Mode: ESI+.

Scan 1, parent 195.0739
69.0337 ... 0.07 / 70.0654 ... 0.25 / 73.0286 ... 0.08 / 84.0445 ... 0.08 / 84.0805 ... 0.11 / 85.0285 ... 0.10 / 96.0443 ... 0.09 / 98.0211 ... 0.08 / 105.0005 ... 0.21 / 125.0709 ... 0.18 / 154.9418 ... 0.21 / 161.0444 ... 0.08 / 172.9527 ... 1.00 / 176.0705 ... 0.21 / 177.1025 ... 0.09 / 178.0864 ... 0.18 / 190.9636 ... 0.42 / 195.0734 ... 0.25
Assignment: Composition C7H12N2NaO3+; not identified further. This ion alone may not settle the call. Much of the strong signal is not assigned to this ion. Eluted at 0.3 min.

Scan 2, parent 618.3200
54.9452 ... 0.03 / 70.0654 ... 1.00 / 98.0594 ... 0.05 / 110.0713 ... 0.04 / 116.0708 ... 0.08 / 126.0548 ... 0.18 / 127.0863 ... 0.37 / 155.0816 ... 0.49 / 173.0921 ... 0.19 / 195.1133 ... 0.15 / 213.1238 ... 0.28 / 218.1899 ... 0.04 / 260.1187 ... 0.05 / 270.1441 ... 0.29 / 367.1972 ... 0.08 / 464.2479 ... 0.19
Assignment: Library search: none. Formula: undetermined. Small ions: 173.0921 C7H13N2O3+, 155.0816 C7H11N2O2+, 127.0863 C6H11N2O+, 126.0548 C6H8NO2+, 116.0708 C5H10NO2+, 70.0654 C4H8N+. Often a marker: 70.0654 (proline immonium); isomers are possible. Eluted at 2.1 min.

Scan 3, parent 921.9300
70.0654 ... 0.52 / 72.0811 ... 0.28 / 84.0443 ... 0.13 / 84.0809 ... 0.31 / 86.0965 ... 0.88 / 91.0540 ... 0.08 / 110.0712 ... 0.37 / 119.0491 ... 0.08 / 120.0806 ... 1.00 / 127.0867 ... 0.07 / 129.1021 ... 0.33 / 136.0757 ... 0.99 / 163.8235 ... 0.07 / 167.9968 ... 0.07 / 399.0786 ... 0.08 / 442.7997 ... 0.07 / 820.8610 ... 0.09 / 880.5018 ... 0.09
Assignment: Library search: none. Formula: undetermined. Small ions: 136.0757 C8H10NO+, 129.1021 C6H13N2O+, 127.0867 C6H11N2O+, 120.0806 C8H10N+, 110.0712 C5H8N3+, 91.0540 C7H7+, 86.0965 C5H12N+, 84.0809 C5H10N+, 84.0443 C4H6NO+, 72.0811 C4H10N+, 70.0654 C4H8N+. Often a marker: 136.0757 (tyrosine immonium), 120.0806 (phenylalanine immonium), 110.0712 (histidine immonium); isomers are possible. Eluted at 4.4 min.

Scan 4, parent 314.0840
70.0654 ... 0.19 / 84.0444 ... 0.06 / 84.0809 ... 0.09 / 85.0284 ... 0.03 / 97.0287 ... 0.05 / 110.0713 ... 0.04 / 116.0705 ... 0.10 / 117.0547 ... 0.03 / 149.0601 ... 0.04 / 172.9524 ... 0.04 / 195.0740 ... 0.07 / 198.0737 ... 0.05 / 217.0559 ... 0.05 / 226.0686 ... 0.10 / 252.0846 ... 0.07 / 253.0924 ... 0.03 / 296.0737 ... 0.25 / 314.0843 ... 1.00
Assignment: Best ion formula, uncertain: C11H17NNaO8+. This ion alone may not settle the call. Eluted at 0.3 min.
Peaks: 70.0654 C4H8N+; 84.0444 C4H6NO+; 84.0809 C5H10N+; 85.0284 C4H5O2+; 97.0287 C5H5O2+; 116.0705 C5H10NO2+ (C6H7NaO6 lost); 117.0547 C5H9O3+ (C6H8NNaO5 lost); 149.0601 C9H9O2+ (C2H8NNaO6 lost); 198.0737 C7H13NNaO4+ (C4H4O4 lost); 226.0686 C8H13NNaO5+ (C3H4O3 lost); 252.0846 C10H15NNaO5+ (CH2O3 lost); 296.0737 C11H15NNaO7+ (H2O lost); 314.0843 C11H17NNaO8+ precursor

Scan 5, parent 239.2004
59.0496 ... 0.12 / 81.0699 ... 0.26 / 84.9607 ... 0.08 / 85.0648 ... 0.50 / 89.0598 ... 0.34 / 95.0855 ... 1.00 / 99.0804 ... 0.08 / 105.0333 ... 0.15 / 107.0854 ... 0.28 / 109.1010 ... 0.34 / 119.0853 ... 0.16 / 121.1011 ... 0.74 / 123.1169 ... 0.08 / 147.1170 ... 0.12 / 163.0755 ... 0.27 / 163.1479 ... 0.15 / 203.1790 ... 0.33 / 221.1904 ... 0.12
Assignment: Composition C15H27O2+; not identified further. A better scan would help confirm this. Eluted at 4.1 min.
Peaks: 59.0496 C3H7O+ (C12H20O lost); 81.0699 C6H9+ (C9H18O2 lost); 85.0648 C5H9O+ (C10H18O lost); 95.0855 C7H11+ (C8H16O2 lost); 99.0804 C6H11O+ (C9H16O lost); 107.0854 C8H11+ (C7H16O2 lost); 109.1010 C8H13+ (C7H14O2 lost); 119.0853 C9H11+ (C6H16O2 lost); 121.1011 C9H13+ (C6H14O2 lost); 123.1169 C9H15+ (C6H12O2 lost); 163.1479 C12H19+ (C3H8O2 lost); 203.1790 C15H23+ (2 H2O lost); 221.1904 C15H25O+ (H2O lost)

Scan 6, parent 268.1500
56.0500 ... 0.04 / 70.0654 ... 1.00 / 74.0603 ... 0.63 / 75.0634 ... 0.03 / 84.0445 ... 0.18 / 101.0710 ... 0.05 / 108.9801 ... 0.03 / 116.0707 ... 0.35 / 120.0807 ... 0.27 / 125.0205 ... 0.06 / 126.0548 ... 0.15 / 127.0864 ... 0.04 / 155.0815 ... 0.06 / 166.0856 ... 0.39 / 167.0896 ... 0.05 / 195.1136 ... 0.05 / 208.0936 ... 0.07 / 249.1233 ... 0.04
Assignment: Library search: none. Formula: undetermined. Small ions: 116.0707 C5H10NO2+, 74.0603 C3H8NO+, 70.0654 C4H8N+. Often a marker: 70.0654 (proline immonium); isomers are possible. Eluted at 0.8 min.

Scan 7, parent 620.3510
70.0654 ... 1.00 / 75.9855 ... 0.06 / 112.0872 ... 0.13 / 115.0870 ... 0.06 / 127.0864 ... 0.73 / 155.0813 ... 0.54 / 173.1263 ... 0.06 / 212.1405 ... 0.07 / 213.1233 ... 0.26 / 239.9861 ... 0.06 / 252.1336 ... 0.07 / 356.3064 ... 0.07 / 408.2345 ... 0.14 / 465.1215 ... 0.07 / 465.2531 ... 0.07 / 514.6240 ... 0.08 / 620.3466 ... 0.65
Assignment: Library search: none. Formula: undetermined. Small ions: 155.0813 C7H11N2O2+, 127.0864 C6H11N2O+, 115.0870 C5H11N2O+, 112.0872 C5H10N3+, 70.0654 C4H8N+. Often a marker: 70.0654 (proline immonium); isomers are possible. Eluted at 1.1 min.

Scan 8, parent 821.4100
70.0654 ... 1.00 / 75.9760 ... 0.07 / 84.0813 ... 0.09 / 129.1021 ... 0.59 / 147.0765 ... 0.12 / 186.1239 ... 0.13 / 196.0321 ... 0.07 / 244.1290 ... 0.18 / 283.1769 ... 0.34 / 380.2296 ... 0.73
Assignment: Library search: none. Formula: undetermined. Small ions: 147.0765 C5H11N2O3+, 129.1021 C6H13N2O+, 84.0813 C5H10N+, 70.0654 C4H8N+. Often a marker: 70.0654 (proline immonium); isomers are possible. Eluted at 0.7 min.

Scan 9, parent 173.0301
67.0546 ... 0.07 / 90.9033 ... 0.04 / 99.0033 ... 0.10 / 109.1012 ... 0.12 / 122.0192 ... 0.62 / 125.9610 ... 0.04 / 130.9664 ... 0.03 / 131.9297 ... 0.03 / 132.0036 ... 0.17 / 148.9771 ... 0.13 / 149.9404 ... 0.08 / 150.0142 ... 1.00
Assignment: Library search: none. Formula: undetermined. Eluted at 4.4 min.

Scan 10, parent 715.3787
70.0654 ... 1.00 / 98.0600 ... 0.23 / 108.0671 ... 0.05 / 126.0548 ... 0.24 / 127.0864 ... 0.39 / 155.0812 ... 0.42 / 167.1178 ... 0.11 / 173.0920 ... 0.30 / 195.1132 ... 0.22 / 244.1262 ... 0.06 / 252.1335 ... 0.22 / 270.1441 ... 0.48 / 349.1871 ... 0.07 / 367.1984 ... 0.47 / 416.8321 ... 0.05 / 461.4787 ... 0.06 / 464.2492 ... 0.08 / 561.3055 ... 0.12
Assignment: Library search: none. Formula: undetermined. Small ions: 173.0920 C7H13N2O3+, 167.1178 C9H15N2O+, 155.0812 C7H11N2O2+, 127.0864 C6H11N2O+, 126.0548 C6H8NO2+, 98.0600 C5H8NO+, 70.0654 C4H8N+. Often a marker: 70.0654 (proline immonium); isomers are possible. Eluted at 2.5 min.

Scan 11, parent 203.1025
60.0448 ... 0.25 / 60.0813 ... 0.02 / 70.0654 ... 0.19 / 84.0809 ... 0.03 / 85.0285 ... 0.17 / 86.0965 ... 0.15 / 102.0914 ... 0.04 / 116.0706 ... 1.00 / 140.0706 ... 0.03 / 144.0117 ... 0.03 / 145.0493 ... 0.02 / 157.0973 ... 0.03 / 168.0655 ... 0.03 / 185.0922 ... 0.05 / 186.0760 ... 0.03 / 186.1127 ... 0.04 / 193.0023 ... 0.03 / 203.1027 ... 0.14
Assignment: Tentatively Ser-Pro, NC(CO)C(=O)N1CCCC1C(=O)O or a related isomer (C8H14N2O4, [M+H]+). Class: Carboxylic acids and derivatives. Eluted at 0.4 min.
Candidates for C8H14N2O4 [M+H]+, with the chance of each: Ser-Pro, NC(CO)C(=O)N1CCCC1C(=O)O 0.62; none of these 0.38
Peaks: 60.0448 C2H6NO+ (C6H9NO3 lost); 70.0654 C4H8N+ (C4H7NO4 lost); 85.0285 C4H5O2+ (C4H10N2O2 lost); 86.0965 C5H12N+ (C3H3NO4 lost); 116.0706 C5H10NO2+ (C3H5NO2 lost); 185.0922 C8H13N2O3+ (H2O lost); 203.1027 C8H15N2O4+ precursor

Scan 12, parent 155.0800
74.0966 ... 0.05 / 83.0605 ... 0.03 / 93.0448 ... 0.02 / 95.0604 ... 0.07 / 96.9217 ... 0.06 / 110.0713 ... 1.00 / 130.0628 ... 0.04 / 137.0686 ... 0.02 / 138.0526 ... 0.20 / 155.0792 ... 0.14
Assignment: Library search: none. Formula: undetermined. Neutral losses: NH3 to 138.0526. Small ions: 110.0713 C5H8N3+, 95.0604 C5H7N2+. Often a marker: 110.0713 (histidine immonium); isomers are possible. Eluted at 0.2 min.

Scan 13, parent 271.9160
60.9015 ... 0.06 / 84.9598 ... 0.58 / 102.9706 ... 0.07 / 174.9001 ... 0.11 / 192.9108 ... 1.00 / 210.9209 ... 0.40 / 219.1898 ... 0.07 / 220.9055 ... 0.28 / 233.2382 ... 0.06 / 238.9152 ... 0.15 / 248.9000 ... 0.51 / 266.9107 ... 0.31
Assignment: Reads as inorganic or metal-containing ion. Eluted at 0.1 min.

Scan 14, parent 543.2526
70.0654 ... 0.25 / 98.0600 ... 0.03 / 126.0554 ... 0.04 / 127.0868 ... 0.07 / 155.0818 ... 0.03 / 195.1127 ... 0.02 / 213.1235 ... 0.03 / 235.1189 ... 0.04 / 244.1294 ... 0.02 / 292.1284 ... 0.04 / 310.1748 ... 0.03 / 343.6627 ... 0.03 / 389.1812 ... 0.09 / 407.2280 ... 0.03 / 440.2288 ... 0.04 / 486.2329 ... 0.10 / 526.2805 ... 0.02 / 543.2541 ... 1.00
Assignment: Best ion formula, uncertain: C24H36N6NaO7+. This ion alone may not settle the call. Eluted at 0.5 min.
Peaks: 70.0654 C4H8N+; 98.0600 C5H8NO+; 126.0554 C6H8NO2+; 127.0868 C6H11N2O+; 155.0818 C7H11N2O2+; 195.1127 C10H15N2O2+; 213.1235 C10H17N2O3+; 235.1189 C11H15N4O2+; 244.1294 C10H18N3O4+; 292.1284 C14H18N3O4+; 389.1812 C19H25N4O5+ (C5H11N2NaO2 lost); 440.2288 C23H30N5O4+ (CH6NNaO3 lost); 543.2541 C24H36N6NaO7+ precursor

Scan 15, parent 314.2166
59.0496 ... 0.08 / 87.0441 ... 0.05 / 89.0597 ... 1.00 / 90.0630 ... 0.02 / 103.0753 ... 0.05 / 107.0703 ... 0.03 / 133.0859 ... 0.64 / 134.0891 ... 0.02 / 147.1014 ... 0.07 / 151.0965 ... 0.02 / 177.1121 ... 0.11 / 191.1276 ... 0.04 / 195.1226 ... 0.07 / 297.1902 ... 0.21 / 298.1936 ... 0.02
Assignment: Likely formula C13H28O7 ([M+NH4]+, ion C13H32NO7+). A better scan would help confirm this. Eluted at 2.2 min.
Candidates for C13H28O7 [M+NH4]+, with the chance of each: OCCCOCCOCCOCCOCCOCCO 0.25; hexaethylene glycol monomethyl ether, COCCOCCOCCOCCOCCOCCO 0.23; CC(O)COCCOCCOCCOCCOCCO 0.04; none of these 0.48
Peaks: 59.0496 C3H7O+; 87.0441 C4H7O2+; 89.0597 C4H9O2+; 103.0753 C5H11O2+; 133.0859 C6H13O3+ (C7H19NO4 lost); 147.1014 C7H15O3+ (C6H17NO4 lost); 195.1226 C8H19O5+ (C5H13NO2 lost); 297.1902 C13H29O7+ (NH3 lost)

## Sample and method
Organism or sample type: Homo sapiens
MS platform: Q Exactive
Sample metadata: material: saliva; time: 16:00 h; extract: 80% methanol
Title: SEED - Saliva Dataset
Tags: saliva, human, SEED
